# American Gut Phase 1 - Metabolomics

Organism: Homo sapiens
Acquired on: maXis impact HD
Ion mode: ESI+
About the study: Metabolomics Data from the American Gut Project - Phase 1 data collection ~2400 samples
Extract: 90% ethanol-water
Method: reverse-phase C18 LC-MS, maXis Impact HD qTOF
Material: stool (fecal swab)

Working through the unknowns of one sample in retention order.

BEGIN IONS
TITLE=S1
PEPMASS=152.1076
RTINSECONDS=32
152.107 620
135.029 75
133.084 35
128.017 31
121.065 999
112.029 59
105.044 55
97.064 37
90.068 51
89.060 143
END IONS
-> Ion formula probably C9H14NO+. This scan alone may not settle the call.
Assigned peaks: m/z 121.065 C8H9O+ | m/z 152.107 C9H14NO+ precursor

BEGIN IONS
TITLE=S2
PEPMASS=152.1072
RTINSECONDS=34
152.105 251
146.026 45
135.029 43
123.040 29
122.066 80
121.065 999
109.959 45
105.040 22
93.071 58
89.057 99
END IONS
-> Ion formula C9H14NO+; adduct and structure open. This scan alone may not settle the call.
Assigned peaks: m/z 93.071 C7H9+ | m/z 121.065 C8H9O+ | m/z 152.105 C9H14NO+ precursor

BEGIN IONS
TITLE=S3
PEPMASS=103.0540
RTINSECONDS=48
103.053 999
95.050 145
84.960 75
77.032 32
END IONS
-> Ion formula C8H7+; adduct and structure open. This scan alone may not settle the call.

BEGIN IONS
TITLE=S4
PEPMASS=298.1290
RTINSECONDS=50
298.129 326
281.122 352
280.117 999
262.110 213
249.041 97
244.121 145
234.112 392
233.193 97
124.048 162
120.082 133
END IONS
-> Ion formula probably C14H20NO6+.
Assigned peaks: m/z 234.112 C13H16NO3+ | m/z 280.117 C14H18NO5+ | m/z 298.129 C14H20NO6+ precursor

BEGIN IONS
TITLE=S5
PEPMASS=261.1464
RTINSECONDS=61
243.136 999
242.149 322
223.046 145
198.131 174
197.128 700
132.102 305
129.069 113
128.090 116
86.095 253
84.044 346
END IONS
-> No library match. Formula: undetermined. Losses from the precursor: H2O to 243.136. Fragments with one fitting formula: 129.069 C10H9+, 84.044 C4H6NO+. Often a marker: 84.044 (glutamate or glutamine fragment); isomers are possible.

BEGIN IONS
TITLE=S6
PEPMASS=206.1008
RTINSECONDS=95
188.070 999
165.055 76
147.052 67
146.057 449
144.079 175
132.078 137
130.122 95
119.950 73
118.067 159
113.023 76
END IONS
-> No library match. Formula: undetermined. Fragments with one fitting formula: 130.122 C7H16NO+.

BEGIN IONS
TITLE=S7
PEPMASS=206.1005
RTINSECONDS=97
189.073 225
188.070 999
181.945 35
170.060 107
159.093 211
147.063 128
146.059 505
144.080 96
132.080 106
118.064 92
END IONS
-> Likely Tryptophan, NC(Cc1c[nH]c2ccccc12)C(=O)O (C11H12N2O2, [M+H]+). Likely class: Indoles and derivatives. What was isolated is the M+1 isotope of that ion.

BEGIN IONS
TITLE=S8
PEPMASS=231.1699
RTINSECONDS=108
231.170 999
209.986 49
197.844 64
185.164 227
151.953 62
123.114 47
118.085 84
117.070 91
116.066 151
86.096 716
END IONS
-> C11H23N2O3+; most likely C11H22N2O3 as [M+H]+. No structure assigned. Likely class: Carboxylic acids and derivatives. This scan alone may not settle the call.
Assigned peaks: m/z 86.096 C5H12N+ | m/z 117.070 C9H9+ | m/z 118.085 C5H12NO2+ | m/z 185.164 C10H21N2O+ | m/z 231.170 C11H23N2O3+ precursor

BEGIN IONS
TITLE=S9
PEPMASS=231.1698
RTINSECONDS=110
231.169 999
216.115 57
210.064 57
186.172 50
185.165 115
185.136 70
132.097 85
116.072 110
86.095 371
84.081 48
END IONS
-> Ion formula C11H23N2O3+; adduct and structure open. This scan alone may not settle the call.

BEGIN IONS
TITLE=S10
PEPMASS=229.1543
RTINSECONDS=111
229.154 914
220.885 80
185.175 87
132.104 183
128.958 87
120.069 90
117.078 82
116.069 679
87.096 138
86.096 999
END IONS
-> Ion formula C11H21N2O3+; adduct and structure open. This scan alone may not settle the call.

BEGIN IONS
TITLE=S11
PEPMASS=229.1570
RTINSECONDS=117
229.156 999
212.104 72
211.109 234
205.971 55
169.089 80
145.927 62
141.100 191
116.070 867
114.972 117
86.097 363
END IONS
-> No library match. Formula: undetermined.

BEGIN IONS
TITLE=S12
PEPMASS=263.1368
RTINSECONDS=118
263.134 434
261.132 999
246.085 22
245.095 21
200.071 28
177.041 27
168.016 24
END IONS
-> Ion formula probably C12H20N2NaO3+. This ion alone may not settle the call.

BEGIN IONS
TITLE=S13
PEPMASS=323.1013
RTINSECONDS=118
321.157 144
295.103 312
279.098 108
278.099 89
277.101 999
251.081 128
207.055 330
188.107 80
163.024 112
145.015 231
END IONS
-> Ion formula probably C11H20N2O7P+. This scan alone may not settle the call.

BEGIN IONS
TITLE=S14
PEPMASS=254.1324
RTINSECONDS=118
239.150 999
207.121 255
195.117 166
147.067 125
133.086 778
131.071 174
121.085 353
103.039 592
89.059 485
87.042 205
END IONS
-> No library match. Formula: undetermined. Fragments with one fitting formula: 103.039 C4H7O3+, 89.059 C4H9O2+. Often a marker: 89.059 (polyethylene glycol unit); isomers are possible.

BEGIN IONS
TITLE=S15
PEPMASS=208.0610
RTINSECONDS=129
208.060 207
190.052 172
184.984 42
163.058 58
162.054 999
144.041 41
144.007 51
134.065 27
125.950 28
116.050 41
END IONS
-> C10H10NO4+; most likely C10H9NO4 as [M+H]+. No structure assigned. This scan alone may not settle the call.
Assigned peaks: m/z 162.054 C9H8NO2+ | m/z 208.060 C10H10NO4+ precursor

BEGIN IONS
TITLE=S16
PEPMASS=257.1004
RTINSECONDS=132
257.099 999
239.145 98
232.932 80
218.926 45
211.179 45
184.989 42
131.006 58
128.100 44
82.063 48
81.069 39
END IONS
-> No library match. Formula: undetermined. Losses from the precursor: C6H8O6 to 81.069. Fragments with one fitting formula: 81.069 C6H9+.

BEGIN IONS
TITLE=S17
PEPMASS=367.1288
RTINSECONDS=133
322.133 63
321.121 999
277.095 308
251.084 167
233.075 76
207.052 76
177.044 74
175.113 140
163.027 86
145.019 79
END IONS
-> Ion formula probably C20H19N2O5+. This scan alone may not settle the call.

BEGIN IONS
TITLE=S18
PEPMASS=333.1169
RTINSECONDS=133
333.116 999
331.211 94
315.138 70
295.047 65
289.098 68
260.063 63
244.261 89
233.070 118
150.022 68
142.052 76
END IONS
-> Ion formula probably C12H22NaO9+. This scan alone may not settle the call.

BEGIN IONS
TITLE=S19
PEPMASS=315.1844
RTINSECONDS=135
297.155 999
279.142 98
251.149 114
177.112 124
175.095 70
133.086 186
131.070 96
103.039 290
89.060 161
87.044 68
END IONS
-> Likely magnesium adduct ion: MgC15H31O3S+.

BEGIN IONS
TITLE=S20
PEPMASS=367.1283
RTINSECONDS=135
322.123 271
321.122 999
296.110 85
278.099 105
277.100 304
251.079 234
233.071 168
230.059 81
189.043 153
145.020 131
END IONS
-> Ion formula probably C20H19N2O5+. This scan alone may not settle the call.
Assigned peaks: m/z 233.071 C15H9N2O+ | m/z 251.079 C12H13NO5+• | m/z 321.122 C19H17N2O3+

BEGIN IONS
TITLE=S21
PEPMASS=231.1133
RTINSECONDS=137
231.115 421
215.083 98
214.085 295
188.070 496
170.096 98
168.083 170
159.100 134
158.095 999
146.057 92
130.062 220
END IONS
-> Ion formula C13H15N2O2+; adduct and structure open. This scan alone may not settle the call. Much of the strong signal is not assigned to this ion.

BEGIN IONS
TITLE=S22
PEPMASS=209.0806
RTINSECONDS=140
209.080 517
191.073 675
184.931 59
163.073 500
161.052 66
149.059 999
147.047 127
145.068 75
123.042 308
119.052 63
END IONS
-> Ion formula probably C11H13O4+. This scan alone may not settle the call.

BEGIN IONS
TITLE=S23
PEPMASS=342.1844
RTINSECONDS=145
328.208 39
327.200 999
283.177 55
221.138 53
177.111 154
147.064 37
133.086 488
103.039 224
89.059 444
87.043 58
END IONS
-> Likely magnesium adduct ion: MgC18H28N3S+.

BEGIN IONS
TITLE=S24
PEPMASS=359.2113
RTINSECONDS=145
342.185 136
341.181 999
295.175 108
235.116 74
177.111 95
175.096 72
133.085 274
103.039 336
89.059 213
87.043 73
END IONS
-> Likely magnesium adduct ion: MgC17H35O4S+.

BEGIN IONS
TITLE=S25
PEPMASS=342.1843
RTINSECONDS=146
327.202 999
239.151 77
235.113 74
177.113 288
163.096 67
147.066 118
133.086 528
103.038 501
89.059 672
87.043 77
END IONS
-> Likely magnesium adduct ion: MgC18H28N3S+.

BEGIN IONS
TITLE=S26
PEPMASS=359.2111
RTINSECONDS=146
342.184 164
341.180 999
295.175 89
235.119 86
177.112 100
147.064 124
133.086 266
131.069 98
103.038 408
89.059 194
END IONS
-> Likely magnesium adduct ion: MgC17H35O4S+.

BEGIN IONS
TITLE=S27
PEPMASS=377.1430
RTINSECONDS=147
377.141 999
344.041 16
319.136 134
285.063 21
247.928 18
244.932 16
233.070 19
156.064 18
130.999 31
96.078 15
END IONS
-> Ion formula probably C14H26NaO10+. This scan alone may not settle the call.

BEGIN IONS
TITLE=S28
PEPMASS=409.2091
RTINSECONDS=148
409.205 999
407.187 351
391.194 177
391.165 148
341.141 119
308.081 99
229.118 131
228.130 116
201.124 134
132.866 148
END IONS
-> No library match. Formula: undetermined.

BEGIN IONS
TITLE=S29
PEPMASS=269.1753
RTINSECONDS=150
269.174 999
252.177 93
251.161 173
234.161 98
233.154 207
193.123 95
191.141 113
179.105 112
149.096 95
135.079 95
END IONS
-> Ion formula C15H25O4+; adduct and structure open. This scan alone may not settle the call.

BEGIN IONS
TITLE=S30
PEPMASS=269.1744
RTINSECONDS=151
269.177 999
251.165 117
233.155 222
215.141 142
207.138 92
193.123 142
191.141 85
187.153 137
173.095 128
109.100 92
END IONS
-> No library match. Formula: undetermined. Losses from the precursor: 3 H2O to 215.141.
